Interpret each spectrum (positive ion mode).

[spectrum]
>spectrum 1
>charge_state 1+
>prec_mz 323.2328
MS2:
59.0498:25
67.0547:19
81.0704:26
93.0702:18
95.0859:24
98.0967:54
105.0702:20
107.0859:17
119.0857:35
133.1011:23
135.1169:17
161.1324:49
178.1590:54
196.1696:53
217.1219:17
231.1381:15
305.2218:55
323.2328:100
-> Best ion formula, uncertain: C18H31N2O3+. Elutes at 4.7 min.
Peak assignments: 323.2328: C18H31N2O3+ precursor | 231.1381: C15H19O2+ (C3H12N2O lost) | 196.1696: C12H22NO+ (C6H9NO2 lost) | 178.1590: C12H20N+ (C6H11NO3 lost) | 161.1324: C12H17+ (C6H14N2O3 lost) | 135.1169: C10H15+ (C8H16N2O3 lost) | 133.1011: C10H13+ (C8H18N2O3 lost) | 119.0857: C9H11+ | 107.0859: C8H11+ | 105.0702: C8H9+ | 98.0967: C6H12N+ | 95.0859: C7H11+ | 93.0702: C7H9+ | 81.0704: C6H9+ | 67.0547: C5H7+ | 59.0498: C3H7O+

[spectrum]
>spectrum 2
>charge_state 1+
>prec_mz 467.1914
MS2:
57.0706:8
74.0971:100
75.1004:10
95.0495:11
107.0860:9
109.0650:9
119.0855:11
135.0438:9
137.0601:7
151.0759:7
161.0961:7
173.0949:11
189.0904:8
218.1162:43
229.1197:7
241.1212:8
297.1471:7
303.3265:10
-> Best ion formula, uncertain: C23H31O10+. This ion alone may not settle the call. Some main peaks are unassigned, so the spectrum may be mixed. Elutes at 4.8 min.

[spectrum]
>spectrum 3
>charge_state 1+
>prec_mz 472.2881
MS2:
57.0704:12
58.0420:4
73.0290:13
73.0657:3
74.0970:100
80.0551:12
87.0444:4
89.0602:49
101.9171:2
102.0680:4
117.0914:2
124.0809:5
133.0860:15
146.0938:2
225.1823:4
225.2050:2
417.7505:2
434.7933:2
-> Fragments with one fitting formula: 133.0860 C6H13O3+, 89.0602 C4H9O2+, 74.0970 C4H12N+, 73.0290 C3H5O2+, 57.0704 C4H9+. Commonly read as 89.0602 (polyethylene glycol unit), though other structures fit. Formula candidates: C22H43NNaO8+, score 0.18. Elutes at 4.8 min.

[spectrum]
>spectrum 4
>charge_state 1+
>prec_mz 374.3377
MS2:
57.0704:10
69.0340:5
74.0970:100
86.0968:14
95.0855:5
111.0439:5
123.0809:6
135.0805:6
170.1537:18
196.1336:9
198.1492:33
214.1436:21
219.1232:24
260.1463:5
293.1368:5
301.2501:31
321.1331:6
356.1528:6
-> Fragments with one fitting formula: 135.0805 C9H11O+, 123.0809 C8H11O+, 95.0855 C7H11+, 86.0968 C5H12N+, 74.0970 C4H12N+, 69.0340 C4H5O+, 57.0704 C4H9+. Formula candidates: C20H44N3O3+, score 0.11. Elutes at 4.9 min.

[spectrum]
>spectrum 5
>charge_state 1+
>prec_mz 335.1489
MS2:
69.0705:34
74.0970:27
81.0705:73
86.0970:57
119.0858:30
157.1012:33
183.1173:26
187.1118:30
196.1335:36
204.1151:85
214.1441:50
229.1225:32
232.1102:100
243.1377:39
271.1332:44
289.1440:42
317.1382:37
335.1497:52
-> Precursor loses H2O to 317.1382, CH2O2 to 289.1440, CH2O2 + H2O to 271.1332. Fragments with one fitting formula: 157.1012 C12H13+, 119.0858 C9H11+, 86.0970 C5H12N+, 81.0705 C6H9+, 74.0970 C4H12N+, 69.0705 C5H9+. Commonly read as 86.0970 (leucine or isoleucine immonium), though other structures fit. Elutes at 4.9 min.

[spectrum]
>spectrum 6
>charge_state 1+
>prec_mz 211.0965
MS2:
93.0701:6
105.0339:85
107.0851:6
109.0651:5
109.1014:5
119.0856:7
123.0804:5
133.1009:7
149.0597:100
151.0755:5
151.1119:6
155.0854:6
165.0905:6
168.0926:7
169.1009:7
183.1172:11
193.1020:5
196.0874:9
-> [M+H]+ of C11H14O4; best candidate, uncertain: 2-(2-Hydroxyethoxy)ethyl benzoate, O=C(OCCOCCO)c1ccccc1. Likely class: Benzene and substituted derivatives. Elutes at 4.9 min.
Peak assignments: 165.0905: C10H13O2+ (CH2O2 lost) | 151.0755: C9H11O2+ (C2H4O2 lost) | 149.0597: C9H9O2+ (C2H6O2 lost) | 133.1009: C10H13+ (CH2O4 lost) | 123.0804: C8H11O+ (C3H4O3 lost) | 119.0856: C9H11+ (C2H4O4 lost) | 109.1014: C8H13+ (C3H2O4 lost) | 109.0651: C7H9O+ (C4H6O3 lost) | 107.0851: C8H11+ (C3H4O4 lost) | 105.0339: C7H5O+ (C4H10O3 lost) | 93.0701: C7H9+ (C4H6O4 lost)
Ranked candidates for C11H14O4 [M+H]+: 2-(2-Hydroxyethoxy)ethyl benzoate, O=C(OCCOCCO)c1ccccc1 (54%) | something else (46%)

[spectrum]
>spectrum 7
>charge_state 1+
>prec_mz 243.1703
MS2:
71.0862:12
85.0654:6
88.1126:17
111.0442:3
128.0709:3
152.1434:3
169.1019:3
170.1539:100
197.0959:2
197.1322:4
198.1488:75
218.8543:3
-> Likely formula C12H22N2O3 ([M+H]+, ion C12H23N2O3+). Elutes at 5.1 min.
Peak assignments: 198.1488: C11H20NO2+ (CH3NO lost) | 170.1539: C10H20NO+ (C2H3NO2 lost) | 88.1126: C5H14N+ (C7H9NO3 lost) | 85.0654: C5H9O+ (C7H14N2O2 lost) | 71.0862: C5H11+ (C7H12N2O3 lost)

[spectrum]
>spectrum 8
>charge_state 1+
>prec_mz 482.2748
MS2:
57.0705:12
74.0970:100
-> Fragments with one fitting formula: 74.0970 C4H12N+, 57.0705 C4H9+. Formula candidates: C25H40NO8+, score 0.80. Elutes at 5.1 min.

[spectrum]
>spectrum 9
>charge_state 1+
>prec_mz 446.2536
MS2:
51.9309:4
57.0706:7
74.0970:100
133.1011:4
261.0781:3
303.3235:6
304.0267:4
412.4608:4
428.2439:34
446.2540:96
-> Precursor loses H2O to 428.2439. Formula candidates: C25H36NO6+, score 0.95. If right, neutral C25H35NO6, [M+H]+. Under C25H36NO6+: main product ions: 428.2439 C25H34NO5+, 74.0970 C4H12N+, 57.0706 C4H9+. Elutes at 5.3 min.

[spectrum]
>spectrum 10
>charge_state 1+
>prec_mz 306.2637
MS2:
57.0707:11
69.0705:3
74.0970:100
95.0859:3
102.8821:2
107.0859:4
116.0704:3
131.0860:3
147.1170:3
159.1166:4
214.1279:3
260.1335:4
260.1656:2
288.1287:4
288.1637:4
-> Best ion formula, uncertain: C16H36NO4+. Elutes at 5.4 min.
Peak assignments: 74.0970: C4H12N+ | 57.0707: C4H9+

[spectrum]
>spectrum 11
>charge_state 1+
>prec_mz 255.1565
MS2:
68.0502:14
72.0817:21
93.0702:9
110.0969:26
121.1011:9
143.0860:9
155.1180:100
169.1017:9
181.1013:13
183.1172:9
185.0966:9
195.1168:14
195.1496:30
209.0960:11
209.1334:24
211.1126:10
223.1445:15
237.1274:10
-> Best ion formula, uncertain: C12H24NaO4+. This ion alone may not settle the call. Some main peaks are unassigned, so the spectrum may be mixed. Elutes at 5.4 min.

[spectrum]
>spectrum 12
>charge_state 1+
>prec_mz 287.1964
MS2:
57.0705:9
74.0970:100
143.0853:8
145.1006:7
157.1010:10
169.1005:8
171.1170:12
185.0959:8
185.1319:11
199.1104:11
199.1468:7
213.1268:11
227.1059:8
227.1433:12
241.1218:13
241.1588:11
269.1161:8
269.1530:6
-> Fragments with one fitting formula: 74.0970 C4H12N+, 57.0705 C4H9+. Elutes at 5.5 min.

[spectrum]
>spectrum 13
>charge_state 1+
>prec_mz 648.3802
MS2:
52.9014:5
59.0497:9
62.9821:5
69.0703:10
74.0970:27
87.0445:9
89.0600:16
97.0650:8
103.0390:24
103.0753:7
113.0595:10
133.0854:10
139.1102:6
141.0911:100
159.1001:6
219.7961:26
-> Formula candidates: C28H58NO15+, score 0.79. Under C28H58NO15+: fragments: 141.0911 C8H13O2+, 133.0854 C6H13O3+, 113.0595 C6H9O2+, 103.0753 C5H11O2+, 103.0390 C4H7O3+, 97.0650 C6H9O+, 89.0600 C4H9O2+, 87.0445 C4H7O2+, 69.0703 C5H9+, 59.0497 C3H7O+. Elutes at 5.7 min.

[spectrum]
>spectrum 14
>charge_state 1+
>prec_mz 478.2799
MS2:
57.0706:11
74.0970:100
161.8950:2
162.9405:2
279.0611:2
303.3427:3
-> Fragments with one fitting formula: 74.0970 C4H12N+. Formula candidates: C26H40NO7+, score 0.39. Elutes at 6.1 min.

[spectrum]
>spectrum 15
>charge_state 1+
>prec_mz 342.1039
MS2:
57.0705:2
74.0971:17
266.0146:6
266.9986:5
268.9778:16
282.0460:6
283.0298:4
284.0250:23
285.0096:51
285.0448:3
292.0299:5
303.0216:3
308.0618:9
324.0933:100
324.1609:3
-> Precursor loses H2O to 324.0933. Fragments with one fitting formula: 74.0971 C4H12N+. Elutes at 6.1 min.

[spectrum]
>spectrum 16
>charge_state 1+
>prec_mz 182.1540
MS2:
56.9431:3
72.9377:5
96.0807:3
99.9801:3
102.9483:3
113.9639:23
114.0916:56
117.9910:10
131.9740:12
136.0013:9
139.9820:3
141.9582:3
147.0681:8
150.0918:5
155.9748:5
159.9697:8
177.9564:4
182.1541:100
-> Ion formula C11H20NO+; adduct and structure open. Elutes at 6.4 min.

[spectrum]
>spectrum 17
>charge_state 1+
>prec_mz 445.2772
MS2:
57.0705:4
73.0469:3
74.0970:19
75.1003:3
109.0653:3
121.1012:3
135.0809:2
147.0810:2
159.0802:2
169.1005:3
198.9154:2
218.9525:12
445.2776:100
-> Fragments with one fitting formula: 135.0809 C9H11O+, 121.1012 C9H13+, 109.0653 C7H9O+, 74.0970 C4H12N+, 57.0705 C4H9+. Elutes at 6.4 min.

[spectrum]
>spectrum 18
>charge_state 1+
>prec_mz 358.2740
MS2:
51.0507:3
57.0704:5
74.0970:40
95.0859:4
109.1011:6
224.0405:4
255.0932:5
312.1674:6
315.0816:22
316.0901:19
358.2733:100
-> Ion formula C23H36NO2+; adduct and structure open. This scan alone may not settle the call. Elutes at 6.5 min.
Peak assignments: 358.2733: C23H36NO2+ precursor | 109.1011: C8H13+ | 95.0859: C7H11+ | 74.0970: C4H12N+ | 57.0704: C4H9+

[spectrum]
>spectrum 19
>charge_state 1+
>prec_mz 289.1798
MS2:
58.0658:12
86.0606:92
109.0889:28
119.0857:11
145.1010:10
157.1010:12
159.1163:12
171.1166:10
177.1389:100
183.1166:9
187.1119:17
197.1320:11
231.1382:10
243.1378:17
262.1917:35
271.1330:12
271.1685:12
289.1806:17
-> Best ion formula, uncertain: C18H25O3+. The call may need more than this one scan. Some main peaks are unassigned, so the spectrum may be mixed. Elutes at 6.5 min.

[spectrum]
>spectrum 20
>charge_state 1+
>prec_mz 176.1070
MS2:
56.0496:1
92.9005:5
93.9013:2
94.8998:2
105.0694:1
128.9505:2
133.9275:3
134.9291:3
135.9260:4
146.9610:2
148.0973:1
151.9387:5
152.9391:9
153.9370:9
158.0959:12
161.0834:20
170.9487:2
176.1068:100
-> Best ion formula, uncertain: C11H14NO+. The call may need more than this one scan. Elutes at 6.6 min.

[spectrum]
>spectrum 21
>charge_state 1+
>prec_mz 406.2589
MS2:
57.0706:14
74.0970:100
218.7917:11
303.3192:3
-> Best ion formula, uncertain: C23H36NO5+. This ion alone may not settle the call. Elutes at 6.7 min.
Peak assignments: 74.0970: C4H12N+ | 57.0706: C4H9+

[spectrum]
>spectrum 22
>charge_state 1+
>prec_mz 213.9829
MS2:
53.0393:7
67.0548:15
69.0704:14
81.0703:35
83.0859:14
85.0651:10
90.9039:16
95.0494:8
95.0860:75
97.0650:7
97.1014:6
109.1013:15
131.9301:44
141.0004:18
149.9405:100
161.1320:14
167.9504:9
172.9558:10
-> Likely iron adduct ion: FeC6H9N3Cl+. Elutes at 6.7 min.

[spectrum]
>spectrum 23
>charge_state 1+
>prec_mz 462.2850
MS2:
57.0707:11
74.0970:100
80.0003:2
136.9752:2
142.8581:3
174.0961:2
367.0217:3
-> Best ion formula, uncertain: C26H40NO6+. Elutes at 6.7 min.
Peak assignments: 74.0970: C4H12N+ | 57.0707: C4H9+

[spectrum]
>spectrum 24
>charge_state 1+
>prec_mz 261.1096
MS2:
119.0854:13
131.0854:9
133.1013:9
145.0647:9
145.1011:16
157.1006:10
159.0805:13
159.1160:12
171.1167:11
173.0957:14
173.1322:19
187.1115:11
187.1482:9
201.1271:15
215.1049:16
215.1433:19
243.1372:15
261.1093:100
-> Likely formula C13H18O4 ([M+Na]+, ion C13H18NaO4+). Elutes at 6.8 min.
Peak assignments: 261.1093: C13H18NaO4+ precursor | 215.1049: C12H16NaO2+ (CH2O2 lost) | 187.1115: C13H15O+ (H3NaO3 lost) | 173.0957: C12H13O+ (CH5NaO3 lost) | 159.0805: C11H11O+ (C2H7NaO3 lost) | 145.1011: C11H13+ (C2H5NaO4 lost) | 145.0647: C10H9O+ (C3H9NaO3 lost) | 133.1013: C10H13+ (C3H5NaO4 lost) | 131.0854: C10H11+ (C3H7NaO4 lost) | 119.0854: C9H11+ (C4H7NaO4 lost)

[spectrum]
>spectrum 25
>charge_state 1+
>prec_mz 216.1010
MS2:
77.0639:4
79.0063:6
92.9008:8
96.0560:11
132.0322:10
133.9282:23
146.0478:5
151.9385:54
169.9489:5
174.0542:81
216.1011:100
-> [M+H]+ of C8H14ClN5; best candidate, uncertain: Atrazine, CCN=c1nc(Cl)[nH]c(=NC(C)C)[nH]1. Likely class: Triazines. Elutes at 6.8 min.
Peak assignments: 216.1011: C8H15ClN5+ precursor | 174.0542: C5H9ClN5+ (C3H6 lost) | 146.0478: C5H9ClN3+ (C3H6N2 lost) | 132.0322: C4H7ClN3+ (C4H8N2 lost) | 96.0560: C4H6N3+ (C4H9ClN2 lost)
Ranked candidates for C8H14ClN5 [M+H]+: Atrazine, CCN=c1nc(Cl)[nH]c(=NC(C)C)[nH]1 (67%) | something else (33%)

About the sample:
Source given for the study: environmental samples
Mass spectrometer: Q Exactive
Setting: shipboard incubation experiment
Method: LC-MS/MS positive mode, Q Exactive
Material: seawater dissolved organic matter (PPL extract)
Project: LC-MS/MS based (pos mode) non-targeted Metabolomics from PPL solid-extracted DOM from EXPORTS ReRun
Tags: dom, EXPORTS, Marine Metabolomics
